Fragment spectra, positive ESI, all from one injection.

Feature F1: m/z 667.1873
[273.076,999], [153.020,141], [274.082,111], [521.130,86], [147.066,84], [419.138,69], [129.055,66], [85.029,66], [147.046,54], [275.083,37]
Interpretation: [M+H]+ of C30H34O17; a weak lead is 6''-O-Malonylnaringin, CC1OC(OC2C(Oc3cc(O)c4c(c3)OC(c3ccc(O)cc3)CC4=O)OC(COC(=O)CC(=O)O)C(O)C2O)C(O)C(O)C1O or something close to it. Likely class: Flavonoids. Confidence 0.53. Retention 174 s.
Candidates for C30H34O17 [M+H]+, with the chance of each: 6''-O-Malonylnaringin, CC1OC(OC2C(Oc3cc(O)c4c(c3)OC(c3ccc(O)cc3)CC4=O)OC(COC(=O)CC(=O)O)C(O)C2O)C(O)C(O)C1O (0.34); other (0.66)
Peak assignments: 85.029 = C4H5O2+; 129.055 = C6H9O3+; 147.066 = C6H11O4+; 273.076 = C15H13O5+; 419.138 = C14H27O14+; 521.130 = C24H25O13+

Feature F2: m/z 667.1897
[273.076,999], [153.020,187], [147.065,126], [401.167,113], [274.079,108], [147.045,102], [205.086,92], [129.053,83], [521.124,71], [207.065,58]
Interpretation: [M+H]+ of C30H34O17; a weak lead is 6''-O-Malonylnaringin, CC1OC(OC2C(Oc3cc(O)c4c(c3)OC(c3ccc(O)cc3)CC4=O)OC(COC(=O)CC(=O)O)C(O)C2O)C(O)C(O)C1O or something close to it. Confidence 0.52. Retention 176 s.
Candidates for C30H34O17 [M+H]+, with the chance of each: 6''-O-Malonylnaringin, CC1OC(OC2C(Oc3cc(O)c4c(c3)OC(c3ccc(O)cc3)CC4=O)OC(COC(=O)CC(=O)O)C(O)C2O)C(O)C(O)C1O (0.33); other (0.67)
Peak assignments: 129.053 = C6H9O3+; 147.065 = C6H11O4+; 205.086 = C12H13O3+; 207.065 = C11H11O4+; 273.076 = C15H13O5+; 521.124 = C24H25O13+

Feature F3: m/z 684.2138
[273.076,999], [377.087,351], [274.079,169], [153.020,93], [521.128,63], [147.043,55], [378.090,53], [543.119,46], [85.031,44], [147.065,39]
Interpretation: C30H38NO17+; most likely C30H34O17 as [M+NH4]+. No structure assigned. Confidence 0.81. Retention 178 s.
Candidates for C30H34O17 [M+NH4]+, with the chance of each: 6''-O-Malonylnaringin, CC1OC(OC2C(Oc3cc(O)c4c(c3)OC(c3ccc(O)cc3)CC4=O)OC(COC(=O)CC(=O)O)C(O)C2O)C(O)C(O)C1O (0.11); CC1OC(Oc2ccc(C3CC(=O)c4c(O)cc(OC5OC(COC(=O)CC(=O)O)C(O)C(O)C5O)cc4O3)cc2)C(O)C(O)C1O (in silico) (0.04); other (0.85)
Peak assignments: 147.043 = C9H7O2+; 273.076 = C15H13O5+; 377.087 = C18H17O9+; 521.128 = C24H25O13+

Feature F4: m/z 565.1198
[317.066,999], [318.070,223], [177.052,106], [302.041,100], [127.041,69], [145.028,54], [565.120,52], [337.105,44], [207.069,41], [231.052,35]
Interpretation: [M+H]+ of C25H24O15; a weak lead is COc1c(-c2ccc(O)c(O)c2)oc2cc(OC3OC(COC(=O)CC(=O)O)C(O)C(O)C3O)cc(O)c2c1=O or something close to it. Confidence 0.52. Retention 180 s.
Peak assignments: 145.028 = C9H5O2+; 317.066 = C16H13O7+; 337.105 = C20H17O5+; 565.120 = precursor

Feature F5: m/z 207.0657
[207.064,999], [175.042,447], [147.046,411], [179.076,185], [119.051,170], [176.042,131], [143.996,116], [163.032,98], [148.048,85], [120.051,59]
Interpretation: Composition C11H11O4+; not identified further. This scan alone may not settle the call. Some main peaks are unassigned, so the spectrum may be mixed. Retention 182 s.

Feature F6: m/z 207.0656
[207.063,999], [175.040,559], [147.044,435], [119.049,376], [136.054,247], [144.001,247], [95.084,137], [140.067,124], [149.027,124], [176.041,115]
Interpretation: Composition C11H11O4+; not identified further. This scan alone may not settle the call. Confidence 0.96. Retention 183 s.
Peak assignments: 119.049 = C8H7O+ (C3H4O3 lost); 147.044 = C9H7O2+ (C2H4O2 lost); 175.040 = C10H7O3+ (CH4O lost); 207.063 = precursor

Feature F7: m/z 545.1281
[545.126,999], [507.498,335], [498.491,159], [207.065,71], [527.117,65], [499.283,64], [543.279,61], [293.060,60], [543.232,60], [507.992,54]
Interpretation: Tentative composition C24H26NaO13+. Another ion of the same compound would help confirm this. Retention 183 s.

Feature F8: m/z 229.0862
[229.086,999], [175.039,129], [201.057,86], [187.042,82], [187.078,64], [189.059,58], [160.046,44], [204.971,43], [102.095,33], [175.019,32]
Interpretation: Tentative composition C14H13O3+. Retention 187 s.

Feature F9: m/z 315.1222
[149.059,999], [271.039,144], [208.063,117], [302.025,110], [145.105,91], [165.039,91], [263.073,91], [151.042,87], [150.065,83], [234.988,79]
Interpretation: C18H19O5+; most likely C18H18O5 as [M+H]+. No structure assigned. This scan alone may not settle the call. Confidence 0.84. Retention 189 s.
Candidates for C18H18O5 [M+H]+, with the chance of each: Diethylene glycol dibenzoate, O=C(OCCOCCOC(=O)c1ccccc1)c1ccccc1 (0.35); other (0.65)
Peak assignments: 149.059 = C9H9O2+

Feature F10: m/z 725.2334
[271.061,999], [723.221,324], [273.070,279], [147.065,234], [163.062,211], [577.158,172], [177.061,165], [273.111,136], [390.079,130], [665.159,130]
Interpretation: [M+H]+ of C33H40O18; a weak lead is Melitidin, CC1OC(OC2C(Oc3cc(O)c4c(c3)OC(c3ccc(O)cc3)CC4=O)OC(COC(=O)CC(C)(O)CC(=O)O)C(O)C2O)C(O)C(O)C1O or something close to it. This scan alone may not settle the call. Confidence 0.68. Retention 190 s.
Candidates for C33H40O18 [M+H]+, with the chance of each: Melitidin, CC1OC(OC2C(Oc3cc(O)c4c(c3)OC(c3ccc(O)cc3)CC4=O)OC(COC(=O)CC(C)(O)CC(=O)O)C(O)C2O)C(O)C(O)C1O (0.41); CC1OC(OC2C(Oc3cc(O)c4c(c3)OC(c3ccc(O)cc3)CC4=O)OC(CO)C(OC(=O)CC(C)(O)CC(=O)O)C2O)C(O)C(O)C1O (0.06); other (0.53)
Peak assignments: 147.065 = C6H11O4+; 271.061 = C15H11O5+; 273.111 = C16H17O4+; 577.158 = C27H29O14+

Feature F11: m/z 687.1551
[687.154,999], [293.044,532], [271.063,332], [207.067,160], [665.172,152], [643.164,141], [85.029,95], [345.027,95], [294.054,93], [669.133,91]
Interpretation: Tentative composition C30H32NaO17+. Confidence 0.59. Retention 192 s.
Peak assignments: 85.029 = C4H5O2+; 643.164 = C29H32NaO15+ (CO2 lost); 687.154 = precursor

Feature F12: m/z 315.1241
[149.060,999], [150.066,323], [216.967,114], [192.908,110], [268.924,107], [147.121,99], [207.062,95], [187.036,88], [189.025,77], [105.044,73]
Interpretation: [M+H]+ of C18H18O5, probably Diethylene glycol dibenzoate, O=C(OCCOCCOC(=O)c1ccccc1)c1ccccc1. This scan alone may not settle the call. Confidence 0.76. Retention 193 s.
Candidates for C18H18O5 [M+H]+, with the chance of each: Diethylene glycol dibenzoate, O=C(OCCOCCOC(=O)c1ccccc1)c1ccccc1 (0.76); other (0.24)
Peak assignments: 149.060 = C9H9O2+

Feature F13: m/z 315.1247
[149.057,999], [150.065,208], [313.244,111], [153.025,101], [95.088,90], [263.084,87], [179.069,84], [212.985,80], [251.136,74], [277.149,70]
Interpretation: Tentative composition C18H19O5+. This scan alone may not settle the call. Some main peaks are unassigned, so the spectrum may be mixed. Retention 194 s.

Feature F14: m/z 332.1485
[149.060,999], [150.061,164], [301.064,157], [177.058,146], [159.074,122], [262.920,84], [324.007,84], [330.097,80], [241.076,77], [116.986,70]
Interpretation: Tentative composition C18H22NO5+. Confidence 0.61. Retention 196 s.
Candidates for C18H18O5 [M+NH4]+, with the chance of each: Diethylene glycol dibenzoate, O=C(OCCOCCOC(=O)c1ccccc1)c1ccccc1 (0.13); other (0.87)
Peak assignments: 149.060 = C9H9O2+

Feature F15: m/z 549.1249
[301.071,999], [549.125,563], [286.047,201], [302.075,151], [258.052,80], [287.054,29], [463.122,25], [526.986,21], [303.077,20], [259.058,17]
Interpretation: [M+H]+ of C25H24O14; a weak lead is Luteolin 4'-methyl ether 7-(6''-malonylglucoside), COc1ccc(-c2cc(=O)c3c(O)cc(OC4OC(COC(=O)CC(=O)O)C(O)C(O)C4O)cc3o2)cc1O or something close to it. Likely class: Flavonoids. Confidence 0.52. Retention 196 s.
Candidates, with the chance of each: Luteolin 4'-methyl ether 7-(6''-malonylglucoside), COc1ccc(-c2cc(=O)c3c(O)cc(OC4OC(COC(=O)CC(=O)O)C(O)C(O)C4O)cc3o2)cc1O as [M+H]+ (0.17); Chrysoeriol 7-O-(6''-malonyl-glucoside), COc1cc(-c2cc(=O)c3c(O)cc(OC4OC(COC(=O)CC(=O)O)C(O)C(O)C4O)cc3o2)ccc1O as [M+H]+ (0.06); Peonidin 3-(6''-malonyl-glucoside), COc1cc(-c2[o+]c3cc(O)cc(O)c3cc2OC2OC(COC(=O)CC(=O)O)C(O)C(O)C2O)ccc1O as [M]+ (0.05); other (0.72)
Peak assignments: 301.071 = C16H13O6+; 549.125 = precursor

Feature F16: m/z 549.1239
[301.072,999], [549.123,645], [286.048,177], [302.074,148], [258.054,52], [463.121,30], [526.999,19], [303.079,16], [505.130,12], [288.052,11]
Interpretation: [M+H]+ of C25H24O14; a weak lead is Luteolin 4'-methyl ether 7-(6''-malonylglucoside), COc1ccc(-c2cc(=O)c3c(O)cc(OC4OC(COC(=O)CC(=O)O)C(O)C(O)C4O)cc3o2)cc1O or something close to it. Confidence 0.52. Retention 197 s.
Candidates, with the chance of each: Luteolin 4'-methyl ether 7-(6''-malonylglucoside), COc1ccc(-c2cc(=O)c3c(O)cc(OC4OC(COC(=O)CC(=O)O)C(O)C(O)C4O)cc3o2)cc1O as [M+H]+ (0.17); Chrysoeriol 7-O-(6''-malonyl-glucoside), COc1cc(-c2cc(=O)c3c(O)cc(OC4OC(COC(=O)CC(=O)O)C(O)C(O)C4O)cc3o2)ccc1O as [M+H]+ (0.06); Peonidin 3-(6''-malonyl-glucoside), COc1cc(-c2[o+]c3cc(O)cc(O)c3cc2OC2OC(COC(=O)CC(=O)O)C(O)C(O)C2O)ccc1O as [M]+ (0.05); other (0.72)
Peak assignments: 301.072 = C16H13O6+; 549.123 = precursor

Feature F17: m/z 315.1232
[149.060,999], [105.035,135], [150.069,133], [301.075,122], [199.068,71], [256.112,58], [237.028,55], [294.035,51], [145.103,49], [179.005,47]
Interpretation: [M+H]+ of C18H18O5, probably Diethylene glycol dibenzoate, O=C(OCCOCCOC(=O)c1ccccc1)c1ccccc1. Confidence 0.77. Retention 197 s.
Candidates for C18H18O5 [M+H]+, with the chance of each: Diethylene glycol dibenzoate, O=C(OCCOCCOC(=O)c1ccccc1)c1ccccc1 (0.77); other (0.23)
Peak assignments: 149.060 = C9H9O2+

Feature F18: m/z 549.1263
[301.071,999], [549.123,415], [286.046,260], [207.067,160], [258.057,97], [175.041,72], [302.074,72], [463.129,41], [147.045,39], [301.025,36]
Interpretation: [M+H]+ of C25H24O14; a weak lead is Chrysoeriol 7-O-(6''-malonyl-glucoside), COc1cc(-c2cc(=O)c3c(O)cc(OC4OC(COC(=O)CC(=O)O)C(O)C(O)C4O)cc3o2)ccc1O or something close to it. This scan alone may not settle the call. Confidence 0.54. Retention 198 s.
Candidates for C25H24O14 [M+H]+, with the chance of each: COc1c(OC2OC(COC(=O)CC(=O)O)C(O)C(O)C2O)cc2occ(-c3ccc(O)cc3)c(=O)c2c1O (0.15); COc1c(OC2OC(COC(=O)CC(=O)O)C(O)C(O)C2O)cc2oc(-c3ccc(O)cc3)cc(=O)c2c1O (0.15); Chrysoeriol 7-O-(6''-malonyl-glucoside), COc1cc(-c2cc(=O)c3c(O)cc(OC4OC(COC(=O)CC(=O)O)C(O)C(O)C4O)cc3o2)ccc1O (0.09); Luteolin 4'-methyl ether 7-(6''-malonylglucoside), COc1ccc(-c2cc(=O)c3c(O)cc(OC4OC(COC(=O)CC(=O)O)C(O)C(O)C4O)cc3o2)cc1O (0.03); other (0.58)
Peak assignments: 301.071 = C16H13O6+; 549.123 = precursor

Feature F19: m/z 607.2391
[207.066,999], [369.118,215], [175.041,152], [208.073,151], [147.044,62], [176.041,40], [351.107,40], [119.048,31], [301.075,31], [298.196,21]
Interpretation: C30H39O13+; most likely C30H38O13 as [M+H]+. No structure assigned. Confidence 0.73. Retention 199 s.
Peak assignments: 147.044 = C9H7O2+; 207.066 = C11H11O4+; 369.118 = C17H21O9+

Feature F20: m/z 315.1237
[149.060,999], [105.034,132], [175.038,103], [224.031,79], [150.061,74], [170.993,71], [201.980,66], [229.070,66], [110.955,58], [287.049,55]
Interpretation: C18H19O5+; most likely C18H18O5 as [M+H]+. No structure assigned. This scan alone may not settle the call. Confidence 0.74. Retention 200 s.
Candidates for C18H18O5 [M+H]+, with the chance of each: Diethylene glycol dibenzoate, O=C(OCCOCCOC(=O)c1ccccc1)c1ccccc1 (0.12); other (0.88)
Peak assignments: 105.034 = C7H5O+; 149.060 = C9H9O2+; 175.038 = C10H7O3+

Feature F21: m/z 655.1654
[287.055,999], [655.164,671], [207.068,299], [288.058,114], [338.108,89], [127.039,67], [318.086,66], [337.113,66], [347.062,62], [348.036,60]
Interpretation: Tentative composition C32H31O15+. Confidence 0.53. Retention 203 s.
Candidates for C32H30O15 [M+H]+, with the chance of each: COc1cc(C=CC(=O)Oc2cc3oc(-c4ccc(O)cc4)cc(=O)c3c(O)c2OC2OC(CO)C(O)C(O)C2O)cc(OC)c1O (0.34); other (0.66)
Peak assignments: 127.039 = C6H7O3+; 287.055 = C15H11O6+; 337.113 = C13H21O10+; 347.062 = C13H15O11+; 655.164 = precursor

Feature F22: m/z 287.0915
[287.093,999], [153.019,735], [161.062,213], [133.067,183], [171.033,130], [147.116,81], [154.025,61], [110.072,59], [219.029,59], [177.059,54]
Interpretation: [M+H]+ of C16H14O5; a weak lead is isosakuranetin, COc1ccc(C2CC(=O)c3c(O)cc(O)cc3O2)cc1 or something close to it. This scan alone may not settle the call. Confidence 0.51. Retention 214 s.
Candidates for C16H14O5 [M+H]+, with the chance of each: isosakuranetin, COc1ccc(C2CC(=O)c3c(O)cc(O)cc3O2)cc1 (0.31); other (0.69)
Peak assignments: 153.019 = C7H5O4+; 219.029 = C11H7O5+ (C5H8 lost); 287.093 = precursor

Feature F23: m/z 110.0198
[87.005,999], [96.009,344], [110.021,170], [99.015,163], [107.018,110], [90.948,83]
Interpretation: Likely magnesium adduct ion: MgC2H7O2Na+. This scan alone may not settle the call. Confidence 0.79. Retention 217 s.

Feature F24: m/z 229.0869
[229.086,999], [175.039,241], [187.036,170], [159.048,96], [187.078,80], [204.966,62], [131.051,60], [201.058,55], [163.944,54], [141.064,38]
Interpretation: C14H13O3+; most likely C14H12O3 as [M+H]+. No structure assigned. Retention 219 s.

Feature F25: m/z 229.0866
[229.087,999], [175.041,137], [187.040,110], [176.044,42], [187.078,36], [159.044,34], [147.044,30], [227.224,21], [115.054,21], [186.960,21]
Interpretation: C14H13O3+; most likely C14H12O3 as [M+H]+. No structure assigned. Retention 220 s.

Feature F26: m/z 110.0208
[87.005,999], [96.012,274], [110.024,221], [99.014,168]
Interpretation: Likely magnesium adduct ion: MgC2H4N3O+. This scan alone may not settle the call. Confidence 0.89. Retention 221 s.

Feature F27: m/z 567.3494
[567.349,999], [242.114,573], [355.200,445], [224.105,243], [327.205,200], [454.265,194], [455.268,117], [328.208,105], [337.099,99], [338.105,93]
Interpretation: C27H47N6O7+; most likely C27H46N6O7 as [M+H]+. No structure assigned. Likely class: Carboxylic acids and derivatives. Confidence 0.75. Retention 221 s.
Candidates for C27H46N6O7 [M+H]+, with the chance of each: Cyclo(glycylleucylvalylleucylprolylseryl), CC(C)CC1N=C(O)C(C(C)C)N=C(O)C(CC(C)C)N=C(O)CN=C(O)C(CO)N=C(O)C2CCCN2C1=O (0.43); other (0.57)
Peak assignments: 454.265 = C21H36N5O6+; 455.268 = C25H35N4O4+; 567.349 = precursor

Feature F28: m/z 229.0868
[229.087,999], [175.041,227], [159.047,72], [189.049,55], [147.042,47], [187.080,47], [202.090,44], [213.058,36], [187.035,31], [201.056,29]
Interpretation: Tentative composition C14H13O3+. Retention 227 s.

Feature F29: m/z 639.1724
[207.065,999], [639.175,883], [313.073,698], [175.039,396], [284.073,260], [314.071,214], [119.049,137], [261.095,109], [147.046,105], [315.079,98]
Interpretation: Tentative composition C32H31O14+. Confidence 0.58. Retention 228 s.
Candidates for C32H30O14 [M+H]+, with the chance of each: COc1cc(C=CC(=O)OC2C(c3c(O)cc4oc(-c5ccc(O)cc5)cc(=O)c4c3O)OC(CO)C(O)C2O)cc(OC)c1O (0.21); COc1cc(C=CC(=O)Oc2cc3oc(-c4ccc(O)cc4)cc(=O)c3c(O)c2C2OC(CO)C(O)C(O)C2O)cc(OC)c1O (0.12); other (0.67)
Peak assignments: 119.049 = C8H7O+; 175.039 = C10H7O3+; 207.065 = C11H11O4+; 261.095 = C11H17O7+; 313.073 = C17H13O6+; 639.175 = precursor

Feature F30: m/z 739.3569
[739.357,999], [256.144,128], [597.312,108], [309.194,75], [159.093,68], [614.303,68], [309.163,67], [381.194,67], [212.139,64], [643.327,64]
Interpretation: Tentative composition C39H47N8O7+. This scan alone may not settle the call. Confidence 0.72. Retention 231 s.
Peak assignments: 212.139 = C10H18N3O2+; 256.144 = C15H18N3O+; 614.303 = C33H40N7O5+; 643.327 = C35H43N6O6+ (C4H4N2O lost); 739.357 = precursor

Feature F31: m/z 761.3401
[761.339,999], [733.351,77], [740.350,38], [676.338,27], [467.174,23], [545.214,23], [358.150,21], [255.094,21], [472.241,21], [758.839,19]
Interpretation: Tentative composition C39H46N8NaO7+. Another ion of the same compound would help confirm this. Confidence 0.71. Retention 234 s.

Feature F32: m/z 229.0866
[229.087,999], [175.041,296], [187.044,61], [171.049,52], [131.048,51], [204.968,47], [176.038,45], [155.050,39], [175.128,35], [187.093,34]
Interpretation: Tentative composition C14H13O3+. Retention 246 s.

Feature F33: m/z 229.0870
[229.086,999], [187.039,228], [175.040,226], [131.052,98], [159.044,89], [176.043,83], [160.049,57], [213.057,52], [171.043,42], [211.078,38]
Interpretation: Tentative composition C14H13O3+. This scan alone may not settle the call. Retention 248 s.

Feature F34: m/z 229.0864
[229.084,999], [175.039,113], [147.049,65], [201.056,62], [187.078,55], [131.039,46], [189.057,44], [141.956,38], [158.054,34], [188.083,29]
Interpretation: Composition C14H13O3+; not identified further. Retention 249 s.

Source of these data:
Organism: Citrus sinensis
Instrument: maXis 4G
Preparation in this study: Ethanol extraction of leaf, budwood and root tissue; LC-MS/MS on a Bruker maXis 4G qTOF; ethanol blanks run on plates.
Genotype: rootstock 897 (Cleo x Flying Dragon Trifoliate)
Health: Sick
Strain: Ruby Red scion
Extract: ethanol
Setting: orchard grove
Disease rating: 4
Material: Leaf
Study: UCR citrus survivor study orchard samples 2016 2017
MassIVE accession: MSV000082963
